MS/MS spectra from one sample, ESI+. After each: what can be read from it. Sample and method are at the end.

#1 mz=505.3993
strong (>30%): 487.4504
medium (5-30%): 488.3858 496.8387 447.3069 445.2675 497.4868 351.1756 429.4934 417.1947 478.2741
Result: Tentative composition C30H53N2O4+. A better scan would help confirm this. RT = 64.7 min

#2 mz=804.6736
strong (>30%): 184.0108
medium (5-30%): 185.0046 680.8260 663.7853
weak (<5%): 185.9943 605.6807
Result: Tentative composition C46H93NO7P+. The selected precursor is its M+2 isotope peak. RT = 64.8 min

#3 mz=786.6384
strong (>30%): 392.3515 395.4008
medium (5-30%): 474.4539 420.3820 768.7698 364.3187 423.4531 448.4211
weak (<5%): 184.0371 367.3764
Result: A weak lead: PE O-40:2, C45H88NO7P, [M+H]+. A better scan would help confirm this. RT = 65.1 min.
Peaks:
184.0371 C4H11NO5P+
392.3515 C25H46NO2+
420.3820 C27H50NO2+

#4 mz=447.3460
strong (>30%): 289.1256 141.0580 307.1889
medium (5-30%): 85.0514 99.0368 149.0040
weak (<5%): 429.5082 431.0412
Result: Tentative composition C28H47O4+. A better scan would help confirm this. Much of the strong signal is not assigned to this ion. RT = 64.6 min

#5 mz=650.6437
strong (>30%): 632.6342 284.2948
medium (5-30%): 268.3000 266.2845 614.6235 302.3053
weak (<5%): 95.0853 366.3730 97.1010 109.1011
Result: A weak lead: Cer 42:1;O2, C42H83NO3, [M+H]+. RT = 64.4 min.
Peaks:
266.2845 C18H36N+
268.3000 C18H38N+
284.2948 C18H38NO+
302.3053 C18H40NO2+
614.6235 C42H80NO+ (loss of 2 H2O)
632.6342 C42H82NO2+ (loss of H2O)

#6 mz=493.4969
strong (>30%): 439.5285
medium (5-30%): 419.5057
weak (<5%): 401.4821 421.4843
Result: Tentative composition C33H65O2+. A better scan would help confirm this. Much of the strong signal is not assigned to this ion. RT = 65.0 min

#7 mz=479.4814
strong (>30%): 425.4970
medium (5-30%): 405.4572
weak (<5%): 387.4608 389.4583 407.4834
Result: Tentative composition C32H63O2+. A better scan would help confirm this. Much of the strong signal is not assigned to this ion. RT = 63.8 min

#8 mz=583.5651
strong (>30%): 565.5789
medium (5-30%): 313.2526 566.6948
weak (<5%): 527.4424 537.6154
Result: Tentative composition C37H75O4+. A better scan would help confirm this. RT = 65.3 min

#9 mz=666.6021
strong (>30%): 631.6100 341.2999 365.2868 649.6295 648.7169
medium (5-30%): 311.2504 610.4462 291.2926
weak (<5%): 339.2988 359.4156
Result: Tentative composition C41H80NO5+. Much of the strong signal is not assigned to this ion. RT = 63.9 min

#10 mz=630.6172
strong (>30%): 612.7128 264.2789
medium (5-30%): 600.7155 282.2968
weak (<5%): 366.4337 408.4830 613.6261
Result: Ion formula C42H80NO2+; adduct and structure open. A better scan would help confirm this. Much of the strong signal is not assigned to this ion. RT = 63.9 min

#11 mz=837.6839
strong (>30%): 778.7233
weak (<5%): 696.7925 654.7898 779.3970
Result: Tentative composition C47H95N2NaO6P+. This ion alone may not settle the call. Much of the strong signal is not assigned to this ion. RT = 64.0 min

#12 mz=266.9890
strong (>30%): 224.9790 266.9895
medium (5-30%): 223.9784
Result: Likely inorganic or metal-containing ion. RT = 64.8 min

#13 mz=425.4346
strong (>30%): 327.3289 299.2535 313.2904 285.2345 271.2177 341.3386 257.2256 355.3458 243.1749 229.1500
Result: Tentative composition C28H57O2+. Much of the strong signal is not assigned to this ion. RT = 63.8 min

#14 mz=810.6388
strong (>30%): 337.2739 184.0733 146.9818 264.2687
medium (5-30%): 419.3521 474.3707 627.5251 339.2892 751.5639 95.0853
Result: Tentative composition C47H89NO7P+. RT = 64.0 min.
Peaks:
95.0853 C7H11+
184.0733 C5H15NO4P+
264.2687 C18H34N+
337.2739 C21H37O3+
339.2892 C21H39O3+
419.3521 C27H47O3+
474.3707 C26H53NO4P+
751.5639 C44H80O7P+ (loss of C3H9N)

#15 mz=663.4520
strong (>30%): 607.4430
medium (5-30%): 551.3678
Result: Ion formula C42H64O4P+; adduct and structure open. A better scan would help confirm this. Much of the strong signal is not assigned to this ion. RT = 64.4 min

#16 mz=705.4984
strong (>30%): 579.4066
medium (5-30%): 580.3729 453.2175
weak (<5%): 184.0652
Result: Tentative composition C45H70O4P+. A better scan would help confirm this. Much of the strong signal is not assigned to this ion. RT = 65.0 min

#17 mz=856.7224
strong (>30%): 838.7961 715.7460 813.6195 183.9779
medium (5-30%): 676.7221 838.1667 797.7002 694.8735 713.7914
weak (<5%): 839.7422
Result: Tentative composition C50H98NO9+. A better scan would help confirm this. Much of the strong signal is not assigned to this ion. RT = 64.5 min

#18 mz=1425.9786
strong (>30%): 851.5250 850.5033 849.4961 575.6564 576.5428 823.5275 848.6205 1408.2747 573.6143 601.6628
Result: Tentative composition C79H143O17P2+. This ion alone may not settle the call. Much of the strong signal is not assigned to this ion. RT = 65.1 min

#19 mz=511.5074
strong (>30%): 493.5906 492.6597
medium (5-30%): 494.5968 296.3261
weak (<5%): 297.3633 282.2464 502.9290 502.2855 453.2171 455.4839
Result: Ion formula C33H67O3+; adduct and structure open. A better scan would help confirm this. Much of the strong signal is not assigned to this ion. RT = 65.0 min

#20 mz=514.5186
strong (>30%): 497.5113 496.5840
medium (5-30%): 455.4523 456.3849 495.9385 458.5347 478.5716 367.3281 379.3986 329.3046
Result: Tentative composition C32H68NO3+. A better scan would help confirm this. RT = 63.9 min

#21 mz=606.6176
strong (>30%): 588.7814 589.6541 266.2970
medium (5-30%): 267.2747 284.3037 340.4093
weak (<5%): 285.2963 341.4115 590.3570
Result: Ion formula C40H80NO2+; adduct and structure open. A better scan would help confirm this. Much of the strong signal is not assigned to this ion. RT = 64.1 min

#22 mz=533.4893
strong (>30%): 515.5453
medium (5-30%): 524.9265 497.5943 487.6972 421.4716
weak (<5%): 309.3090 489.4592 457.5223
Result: Ion formula C33H66NaO3+; adduct and structure open. This ion alone may not settle the call. RT = 65.0 min

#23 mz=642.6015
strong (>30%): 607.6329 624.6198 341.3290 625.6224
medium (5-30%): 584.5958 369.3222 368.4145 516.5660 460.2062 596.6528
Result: Tentative composition C39H80NO5+. RT = 65.3 min

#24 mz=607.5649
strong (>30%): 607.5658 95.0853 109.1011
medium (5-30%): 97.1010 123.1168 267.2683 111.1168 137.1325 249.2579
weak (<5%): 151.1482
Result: Ion formula C39H75O4+; adduct and structure open. Likely class: Glycerolipids. RT = 65.2 min.
Peaks:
95.0853 C7H11+
97.1010 C7H13+
109.1011 C8H13+
111.1168 C8H15+
123.1168 C9H15+
137.1325 C10H17+
151.1482 C11H19+
249.2579 C18H33+
267.2683 C18H35O+
607.5658 C39H75O4+ precursor

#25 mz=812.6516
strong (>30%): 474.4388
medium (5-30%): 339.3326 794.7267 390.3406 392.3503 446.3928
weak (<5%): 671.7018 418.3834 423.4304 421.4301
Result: Ion formula C47H91NO7P+; adduct and structure open. A better scan would help confirm this. RT = 65.3 min

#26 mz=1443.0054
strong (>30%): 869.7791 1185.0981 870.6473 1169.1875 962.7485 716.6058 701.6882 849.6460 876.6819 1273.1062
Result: Tentative composition C79H146NO17P2+. A better scan would help confirm this. Much of the strong signal is not assigned to this ion. RT = 65.1 min

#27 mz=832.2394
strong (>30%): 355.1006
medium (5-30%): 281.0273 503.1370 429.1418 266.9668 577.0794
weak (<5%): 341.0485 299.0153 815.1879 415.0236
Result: Likely siloxane background ion. A better scan would help confirm this. RT = 65.2 min

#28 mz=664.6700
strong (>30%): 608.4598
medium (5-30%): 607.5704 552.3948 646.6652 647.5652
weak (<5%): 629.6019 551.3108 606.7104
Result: Likely inorganic or metal-containing ion. A better scan would help confirm this. RT = 64.1 min

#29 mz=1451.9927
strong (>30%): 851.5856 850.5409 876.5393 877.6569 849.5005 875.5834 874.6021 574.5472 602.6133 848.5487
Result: Tentative composition C81H145O17P2+. This ion alone may not settle the call. Much of the strong signal is not assigned to this ion. RT = 65.4 min

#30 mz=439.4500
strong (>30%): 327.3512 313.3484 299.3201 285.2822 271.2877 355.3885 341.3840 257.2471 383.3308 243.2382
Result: Ion formula C29H59O2+; adduct and structure open. A better scan would help confirm this. Much of the strong signal is not assigned to this ion. RT = 65.0 min

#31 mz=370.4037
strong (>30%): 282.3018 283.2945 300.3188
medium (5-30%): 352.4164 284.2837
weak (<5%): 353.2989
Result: Ion formula C24H52NO+; adduct and structure open. A better scan would help confirm this. Much of the strong signal is not assigned to this ion. RT = 63.9 min

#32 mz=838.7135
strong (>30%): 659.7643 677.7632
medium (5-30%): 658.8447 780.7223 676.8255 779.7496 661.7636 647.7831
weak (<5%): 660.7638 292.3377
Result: Ion formula C50H96NO8+; adduct and structure open. A better scan would help confirm this. Much of the strong signal is not assigned to this ion. RT = 64.5 min

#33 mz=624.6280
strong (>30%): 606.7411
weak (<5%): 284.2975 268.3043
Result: Tentative composition C40H82NO3+. Much of the strong signal is not assigned to this ion. RT = 64.6 min

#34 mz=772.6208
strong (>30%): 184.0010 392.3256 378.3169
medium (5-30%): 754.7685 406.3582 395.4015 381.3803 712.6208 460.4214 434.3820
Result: Tentative composition C44H87NO7P+. A better scan would help confirm this. RT = 64.2 min

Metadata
Organism: Homo sapiens
MS platform: LTQ Orbitrap Velos
Study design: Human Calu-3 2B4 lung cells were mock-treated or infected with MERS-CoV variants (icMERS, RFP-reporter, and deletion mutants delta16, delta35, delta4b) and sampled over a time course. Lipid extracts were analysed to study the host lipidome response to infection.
Treatment: MERS-CoV delta4b mutant infection
Time: 7 hours
Method: lipidomics, positive mode
Material: Calu-3 2B4 cells
Project: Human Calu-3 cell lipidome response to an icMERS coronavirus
